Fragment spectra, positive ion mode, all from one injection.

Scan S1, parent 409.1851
102.0378 9
118.0634 8
120.0829 10
127.0830 8
130.0652 8 C9H8N+
144.0786 9
146.0584 23
147.0649 18
148.1218 8
161.1343 7
170.0579 7
172.0650 7
187.8127 7
188.0685 100 C9H8N4O+•
189.0745 11
189.1063 9
205.0954 29 C11H13N2O2+
211.0675 8
211.1513 7
277.9595 8
341.2298 11
361.2856 8
What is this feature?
Ion C22H25N4O4+, likely [M+H]+ of C22H24N4O4; structure open. Estimated probability 0.83. Observed at 99 s.

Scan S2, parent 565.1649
58.9684 6
136.0615 100 C5H6N5+
137.0641 13
171.0758 5
215.0459 5
216.0857 11
222.1288 8
225.0895 7
229.1489 6
231.1090 6
232.0832 6
244.0878 5
258.9895 6
262.1696 6
283.0305 5
313.2154 6
332.0739 32
333.1545 5
333.1980 5
377.1064 7
456.9305 5
534.0211 6
What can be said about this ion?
Ion C20H26N10O8P+, likely [M+H]+ of C20H25N10O8P; structure open. Estimated probability 0.74. Observed at 176 s.
Ranked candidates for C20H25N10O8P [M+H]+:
- dApdA, Nc1ncnc2c1ncn2C1CC(O)C(COP(=O)(O)OC2CC(n3cnc4c(N)ncnc43)OC2CO)O1, p=21%
- Nc1ncnc2c1ncn2C1CC(O)C(COP(=O)(O)OCC2OC(n3cnc4c(N)ncnc43)CC2O)O1, p=13%
- Nc1ncnc2c1ncn2C1CC(O)C(COP(=O)(O)OC2CC(CO)OC2n2cnc3c(N)ncnc32)O1, p=12%
- Cc1cn(C2CC(N=[N+]=[N-])C(COP(=O)(O)OCC3CCC(n4cnc5c(N)ncnc54)O3)O2)c(=O)[nH]c1=O, p=7%
- something else, p=47%

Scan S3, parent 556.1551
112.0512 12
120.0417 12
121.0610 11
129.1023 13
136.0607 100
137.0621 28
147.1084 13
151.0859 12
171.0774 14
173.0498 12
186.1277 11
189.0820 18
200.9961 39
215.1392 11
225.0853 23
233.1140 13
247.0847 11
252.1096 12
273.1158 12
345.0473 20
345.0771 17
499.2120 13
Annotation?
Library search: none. No confident formula. By mass alone: 129.1023 C6H13N2O+. Observed at 176 s.

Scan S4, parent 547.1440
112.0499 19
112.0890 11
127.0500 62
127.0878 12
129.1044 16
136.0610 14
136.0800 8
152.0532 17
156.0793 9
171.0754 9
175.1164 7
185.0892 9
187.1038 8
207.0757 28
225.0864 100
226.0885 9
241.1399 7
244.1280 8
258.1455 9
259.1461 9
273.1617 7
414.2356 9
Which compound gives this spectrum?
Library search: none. No confident formula. By mass alone: 171.0754 C7H11N2O3+. Observed at 187 s.

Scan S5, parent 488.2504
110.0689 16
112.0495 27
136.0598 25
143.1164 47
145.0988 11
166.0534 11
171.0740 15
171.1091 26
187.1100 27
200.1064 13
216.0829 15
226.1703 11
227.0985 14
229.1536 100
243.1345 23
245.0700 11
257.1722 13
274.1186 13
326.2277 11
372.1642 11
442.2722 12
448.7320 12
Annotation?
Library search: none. No confident formula. By mass alone: 112.0495 C4H6N3O+. Observed at 191 s.

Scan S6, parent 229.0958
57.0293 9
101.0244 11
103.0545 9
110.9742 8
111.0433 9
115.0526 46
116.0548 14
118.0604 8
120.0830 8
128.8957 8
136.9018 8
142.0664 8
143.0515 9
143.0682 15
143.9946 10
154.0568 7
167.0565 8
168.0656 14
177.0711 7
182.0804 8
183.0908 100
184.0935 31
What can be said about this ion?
Ion C13H13N2O2+, likely [M+H]+ of C13H12N2O2; structure open. Some main peaks are unassigned, so the spectrum may be mixed. Observed at 205 s.

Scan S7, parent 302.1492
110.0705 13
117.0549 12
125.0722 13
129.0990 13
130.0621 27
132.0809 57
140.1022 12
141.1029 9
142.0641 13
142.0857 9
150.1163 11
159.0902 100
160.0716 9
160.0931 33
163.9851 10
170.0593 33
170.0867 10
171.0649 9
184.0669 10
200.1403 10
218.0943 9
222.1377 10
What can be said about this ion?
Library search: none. Candidate ion formulas, none certain: C16H20N3O3+ (58% of fragment height). By mass alone: 142.0641 C10H8N+, 132.0809 C9H10N+, 117.0549 C5H9O3+. Observed at 221 s.

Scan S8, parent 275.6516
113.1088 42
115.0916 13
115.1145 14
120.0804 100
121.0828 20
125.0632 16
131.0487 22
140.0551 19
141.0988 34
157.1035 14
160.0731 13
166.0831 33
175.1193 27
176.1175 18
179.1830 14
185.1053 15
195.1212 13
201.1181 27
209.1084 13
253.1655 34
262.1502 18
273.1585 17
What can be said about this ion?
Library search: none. No confident formula. Observed at 230 s.

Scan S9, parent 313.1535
103.0512 17
110.0736 10
111.0538 9 C5H7N2O+
118.0657 10 C8H8N+ loss of C10H13NO3
120.0811 100 C8H10N+ loss of C10H11NO3
121.0836 24
122.0910 10
129.1022 13 C6H13N2O+ loss of C12H8O2
131.1033 9
136.0712 14
146.0585 34 C9H8NO+ loss of C9H13NO2
151.1029 11
153.9729 9
154.0173 10
168.0652 10 C8H10NO3+ loss of C10H11N
168.0884 11 C8H12N2O2+•
177.0896 9 C11H13O2+ loss of C7H8N2O
178.1096 11 C10H14N2O+•
178.1361 10
184.9173 9
198.9130 11
265.1163 11
Annotation?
Ion C18H21N2O3+, likely [M+H]+ of C18H20N2O3; structure open. Estimated probability 0.86. Observed at 232 s.
Ranked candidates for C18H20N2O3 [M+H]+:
- Phe-Phe, NC(Cc1ccccc1)C(=O)NC(Cc1ccccc1)C(=O)O, p=35%
- Cc1ccc(NC(=O)NC(Cc2ccccc2)C(=O)O)cc1C, p=7%
- something else, p=58%

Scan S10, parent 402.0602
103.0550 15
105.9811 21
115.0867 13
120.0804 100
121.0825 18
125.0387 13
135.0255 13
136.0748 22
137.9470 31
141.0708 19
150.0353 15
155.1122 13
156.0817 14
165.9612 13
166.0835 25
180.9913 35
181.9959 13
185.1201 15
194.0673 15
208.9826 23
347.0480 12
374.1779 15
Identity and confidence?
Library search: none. No confident formula. By mass alone: 120.0804 C8H10N+, 115.0867 C5H11N2O+, 103.0550 C8H7+. Observed at 241 s.

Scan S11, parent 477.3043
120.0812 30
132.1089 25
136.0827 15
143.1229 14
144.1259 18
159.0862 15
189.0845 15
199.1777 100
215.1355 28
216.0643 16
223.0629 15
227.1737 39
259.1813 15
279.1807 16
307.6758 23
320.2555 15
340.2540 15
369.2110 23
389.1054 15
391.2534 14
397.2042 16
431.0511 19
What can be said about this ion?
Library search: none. No confident formula. By mass alone: 120.0812 C8H10N+. Observed at 252 s.

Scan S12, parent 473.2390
100.0816 6
111.0581 6
120.0800 17 C8H10N+
129.1033 16
136.0751 6 C8H10NO+
139.0782 5
147.1076 6
155.0825 7
159.0948 8
173.1229 6
186.0876 6 C7H12N3O3+
204.1063 6
215.1381 100 C10H19N2O3+
216.1404 16
217.1352 6
229.1211 8 C15H17O2+
231.1114 20 C13H15N2O2+
262.1309 5
263.1344 8 C9H19N4O5+
278.1189 6
300.1531 6 C13H22N3O5+ loss of C11H11NO
452.2469 5
Best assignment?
Best ion formula, uncertain: C24H33N4O6+. This spectrum alone may not be enough to confirm it. Estimated probability 0.67. Observed at 254 s.
Ranked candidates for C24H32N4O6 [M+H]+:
- CC(C)C(NC(=O)C1CCCN1C(=O)C(Cc1ccccc1)NC(=O)C1CCC(=O)N1)C(=O)O (in silico), p=12%
- something else, p=88%

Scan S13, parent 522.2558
120.0817 15
129.1002 11
132.1045 9
136.0779 8
185.0932 9
188.0646 12
205.0948 23 C7H19NaO3P+
227.0992 25
263.1320 12
284.1318 8
286.1011 16
302.1473 100 C12H26NNaO4P+
303.1503 14
305.1149 8 C13H22O6P+
308.1718 8
313.1345 12
326.1718 12
389.2026 12 C17H35NaO6P+ loss of C8H7NO
399.1841 17
400.1855 12
417.1997 10
418.1902 10
What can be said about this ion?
Best ion formula, uncertain: C25H42NNaO7P+. This spectrum alone may not be enough to confirm it. Estimated probability 0.51. Observed at 263 s.

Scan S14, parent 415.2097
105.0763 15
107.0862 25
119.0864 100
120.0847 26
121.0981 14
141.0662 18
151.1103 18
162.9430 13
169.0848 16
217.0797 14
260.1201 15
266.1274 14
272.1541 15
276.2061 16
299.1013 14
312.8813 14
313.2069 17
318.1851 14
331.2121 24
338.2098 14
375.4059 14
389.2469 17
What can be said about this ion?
Best ion formula, uncertain: C24H31O6+. This scan alone may not settle the call. Some main peaks are unassigned, so the spectrum may be mixed. Observed at 302 s.

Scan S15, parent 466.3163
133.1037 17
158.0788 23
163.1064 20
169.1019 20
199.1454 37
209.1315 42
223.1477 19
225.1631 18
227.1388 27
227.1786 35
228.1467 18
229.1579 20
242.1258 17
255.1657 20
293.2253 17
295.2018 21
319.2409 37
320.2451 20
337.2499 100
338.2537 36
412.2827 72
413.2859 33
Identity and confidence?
Best ion formula, uncertain: C26H44NO6+. Observed at 303 s.

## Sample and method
Species: Homo sapiens
MS platform: maXis
Sample: treatment: culture in medium at set pH; dose: pH 8.5; material: cystic fibrosis sputum; clinical group: cystic fibrosis
Data set: WinCF pH Experiment Dec 2015
MassIVE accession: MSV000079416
